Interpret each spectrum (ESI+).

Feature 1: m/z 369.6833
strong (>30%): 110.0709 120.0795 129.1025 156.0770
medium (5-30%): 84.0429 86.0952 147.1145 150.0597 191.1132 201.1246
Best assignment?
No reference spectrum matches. No formula scored well. Small ions: 129.1025 C6H13N2O+, 86.0952 C5H12N+. Elutes at 197 s.

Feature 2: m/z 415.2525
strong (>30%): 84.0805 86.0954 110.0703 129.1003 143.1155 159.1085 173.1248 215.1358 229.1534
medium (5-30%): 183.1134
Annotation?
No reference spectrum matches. No formula scored well. Small ions: 86.0954 C5H12N+, 84.0805 C5H10N+. Elutes at 189 s.

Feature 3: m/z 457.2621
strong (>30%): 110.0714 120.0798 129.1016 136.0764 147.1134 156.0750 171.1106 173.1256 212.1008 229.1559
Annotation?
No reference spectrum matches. No formula scored well. Small ions: 136.0764 C8H10NO+, 120.0798 C8H10N+. Elutes at 207 s.

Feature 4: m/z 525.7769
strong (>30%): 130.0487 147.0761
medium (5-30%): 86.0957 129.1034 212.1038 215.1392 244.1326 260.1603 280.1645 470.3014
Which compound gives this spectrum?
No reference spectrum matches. No formula scored well. Small ions: 86.0957 C5H12N+. Elutes at 222 s.

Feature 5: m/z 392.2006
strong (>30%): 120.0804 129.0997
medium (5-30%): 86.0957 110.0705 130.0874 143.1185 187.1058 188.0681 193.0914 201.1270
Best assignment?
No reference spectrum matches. No formula scored well. Small ions: 143.1185 C7H15N2O+, 120.0804 C8H10N+, 86.0957 C5H12N+. Elutes at 216 s.

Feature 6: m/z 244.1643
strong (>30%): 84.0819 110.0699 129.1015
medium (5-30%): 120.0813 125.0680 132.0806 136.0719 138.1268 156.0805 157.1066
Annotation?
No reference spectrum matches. No formula scored well. Small ions: 138.1268 C9H16N+. Elutes at 197 s.

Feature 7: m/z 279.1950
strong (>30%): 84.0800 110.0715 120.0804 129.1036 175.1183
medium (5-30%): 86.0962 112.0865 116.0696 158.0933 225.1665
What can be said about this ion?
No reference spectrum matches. No formula scored well. Small ions: 86.0962 C5H12N+, 84.0800 C5H10N+. Elutes at 229 s.

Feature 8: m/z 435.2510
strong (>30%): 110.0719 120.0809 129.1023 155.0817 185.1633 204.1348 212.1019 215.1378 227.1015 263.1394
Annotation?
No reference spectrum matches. No formula scored well. Small ions: 129.1023 C6H13N2O+, 120.0809 C8H10N+. Elutes at 195 s.

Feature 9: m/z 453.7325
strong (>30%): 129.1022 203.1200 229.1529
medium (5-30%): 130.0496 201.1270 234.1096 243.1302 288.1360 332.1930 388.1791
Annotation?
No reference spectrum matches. No formula scored well. Small ions: 130.0496 C5H8NO3+. Elutes at 215 s.

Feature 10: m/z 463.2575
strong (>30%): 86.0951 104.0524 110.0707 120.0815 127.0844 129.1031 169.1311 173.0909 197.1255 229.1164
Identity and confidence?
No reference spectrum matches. No formula scored well. Small ions: 120.0815 C8H10N+, 86.0951 C5H12N+. Elutes at 200 s.

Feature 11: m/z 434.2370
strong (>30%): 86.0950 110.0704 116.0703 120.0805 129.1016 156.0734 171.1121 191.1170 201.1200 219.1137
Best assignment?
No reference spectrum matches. No formula scored well. Small ions: 120.0805 C8H10N+, 116.0703 C5H10NO2+, 86.0950 C5H12N+. Elutes at 213 s.

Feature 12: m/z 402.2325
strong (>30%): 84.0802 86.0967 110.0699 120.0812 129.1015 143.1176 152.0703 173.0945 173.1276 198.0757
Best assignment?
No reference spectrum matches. No formula scored well. Small ions: 120.0812 C8H10N+, 86.0967 C5H12N+, 84.0802 C5H10N+. Elutes at 183 s.

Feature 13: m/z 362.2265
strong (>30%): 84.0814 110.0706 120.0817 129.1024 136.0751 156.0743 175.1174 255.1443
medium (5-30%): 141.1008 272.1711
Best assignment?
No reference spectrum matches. No formula scored well. Small ions: 129.1024 C6H13N2O+, 84.0814 C5H10N+. Elutes at 227 s.

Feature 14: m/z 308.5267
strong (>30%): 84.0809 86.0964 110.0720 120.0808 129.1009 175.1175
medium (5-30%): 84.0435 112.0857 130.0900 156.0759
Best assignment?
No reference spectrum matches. No formula scored well. Small ions: 86.0964 C5H12N+, 84.0809 C5H10N+, 84.0435 C4H6NO+. Elutes at 221 s.

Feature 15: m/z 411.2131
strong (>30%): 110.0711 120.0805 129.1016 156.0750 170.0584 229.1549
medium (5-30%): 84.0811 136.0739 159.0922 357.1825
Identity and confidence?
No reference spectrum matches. No formula scored well. Precursor loses 3 H2O to 357.1825. Small ions: 120.0805 C8H10N+, 84.0811 C5H10N+. Elutes at 203 s.

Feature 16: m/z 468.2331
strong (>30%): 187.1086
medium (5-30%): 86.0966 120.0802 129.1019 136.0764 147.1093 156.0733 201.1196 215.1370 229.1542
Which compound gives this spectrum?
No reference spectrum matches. No formula scored well. Small ions: 120.0802 C8H10N+, 86.0966 C5H12N+. Elutes at 210 s.

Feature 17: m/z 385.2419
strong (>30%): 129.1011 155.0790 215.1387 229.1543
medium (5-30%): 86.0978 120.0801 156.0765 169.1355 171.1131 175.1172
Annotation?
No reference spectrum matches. No formula scored well. Small ions: 120.0801 C8H10N+. Elutes at 193 s.

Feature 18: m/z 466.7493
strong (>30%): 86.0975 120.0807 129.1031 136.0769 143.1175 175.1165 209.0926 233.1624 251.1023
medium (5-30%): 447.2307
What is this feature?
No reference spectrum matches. No formula scored well. Small ions: 120.0807 C8H10N+. Elutes at 202 s.

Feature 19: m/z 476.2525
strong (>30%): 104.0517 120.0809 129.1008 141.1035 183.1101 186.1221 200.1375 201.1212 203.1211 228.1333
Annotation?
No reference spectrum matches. No formula scored well. Small ions: 120.0809 C8H10N+. Elutes at 197 s.

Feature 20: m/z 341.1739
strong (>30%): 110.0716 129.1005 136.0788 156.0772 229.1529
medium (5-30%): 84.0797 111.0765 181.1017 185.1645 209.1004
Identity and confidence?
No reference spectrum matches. No formula scored well. Small ions: 84.0797 C5H10N+. Elutes at 216 s.

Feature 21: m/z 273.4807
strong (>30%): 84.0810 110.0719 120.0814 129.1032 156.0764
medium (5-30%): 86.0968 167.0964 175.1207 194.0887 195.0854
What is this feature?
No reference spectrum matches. No formula scored well. Elutes at 204 s.

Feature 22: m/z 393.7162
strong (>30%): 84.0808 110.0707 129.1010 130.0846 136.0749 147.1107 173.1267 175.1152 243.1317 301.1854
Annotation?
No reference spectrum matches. No formula scored well. Small ions: 84.0808 C5H10N+. Elutes at 195 s.

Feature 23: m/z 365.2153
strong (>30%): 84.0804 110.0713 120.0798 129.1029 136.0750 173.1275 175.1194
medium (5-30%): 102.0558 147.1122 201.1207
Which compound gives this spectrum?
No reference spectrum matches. No formula scored well. Small ions: 129.1029 C6H13N2O+, 120.0798 C8H10N+, 84.0804 C5H10N+. Elutes at 192 s.

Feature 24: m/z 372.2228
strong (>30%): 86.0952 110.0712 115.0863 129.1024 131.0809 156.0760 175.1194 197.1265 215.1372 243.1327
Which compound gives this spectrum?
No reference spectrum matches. No formula scored well. Small ions: 129.1024 C6H13N2O+, 115.0863 C5H11N2O+, 86.0952 C5H12N+. Elutes at 209 s.

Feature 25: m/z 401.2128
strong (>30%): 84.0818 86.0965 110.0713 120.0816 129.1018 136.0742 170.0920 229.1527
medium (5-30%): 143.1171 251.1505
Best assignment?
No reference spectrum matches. No formula scored well. Small ions: 86.0965 C5H12N+. Elutes at 218 s.

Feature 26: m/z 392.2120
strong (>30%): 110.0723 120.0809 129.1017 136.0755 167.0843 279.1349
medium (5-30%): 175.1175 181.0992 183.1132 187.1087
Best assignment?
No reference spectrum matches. No formula scored well. Small ions: 120.0809 C8H10N+. Elutes at 187 s.

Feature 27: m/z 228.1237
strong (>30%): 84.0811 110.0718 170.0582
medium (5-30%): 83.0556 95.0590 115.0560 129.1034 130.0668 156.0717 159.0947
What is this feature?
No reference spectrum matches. No formula scored well. Small ions: 84.0811 C5H10N+. Elutes at 208 s.

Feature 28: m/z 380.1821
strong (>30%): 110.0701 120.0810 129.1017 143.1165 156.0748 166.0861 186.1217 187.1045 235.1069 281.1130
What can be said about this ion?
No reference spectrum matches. No formula scored well. Small ions: 120.0810 C8H10N+. Elutes at 194 s.

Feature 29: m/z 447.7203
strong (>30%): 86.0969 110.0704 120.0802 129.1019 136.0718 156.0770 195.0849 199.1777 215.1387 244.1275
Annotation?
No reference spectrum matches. No formula scored well. Small ions: 120.0802 C8H10N+, 86.0969 C5H12N+. Elutes at 226 s.

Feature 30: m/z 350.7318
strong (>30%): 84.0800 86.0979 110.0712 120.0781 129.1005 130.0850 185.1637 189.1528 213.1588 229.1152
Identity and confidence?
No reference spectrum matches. No formula scored well. Small ions: 84.0800 C5H10N+. Elutes at 211 s.

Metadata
Species: Mus musculus
Acquired on: maXis
This injection: treatment: gavage of Taurocholic acid; extract: methanol-water (7:3); material: duodenum; health: healthy; method: C18 reverse phase, ESI positive, maXis Impact HD; background: antibiotic treated (ampicillin, vancomycin, neomycin, metronidazole)
Title: Antibiotic Mice All Tissue
Tags: Antibiotics, Bile Acids, Mice tissue
